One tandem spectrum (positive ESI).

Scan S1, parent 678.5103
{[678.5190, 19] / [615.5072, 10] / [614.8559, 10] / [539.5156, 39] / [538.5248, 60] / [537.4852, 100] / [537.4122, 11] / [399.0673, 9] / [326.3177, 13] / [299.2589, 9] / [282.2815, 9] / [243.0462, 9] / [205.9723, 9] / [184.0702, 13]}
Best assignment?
Ion formula probably C36H73NO8P+. Retention time: 5.8 min.

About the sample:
Source: Homo sapiens
Acquired on: impact
Method: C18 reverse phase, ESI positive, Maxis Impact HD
Material: feces
Clinical group: healthy
Time: day 0
Extract: ethanol-water (9:1)
Dataset: Malawi Legume Study
Tags: Stool, metabolomics
Repository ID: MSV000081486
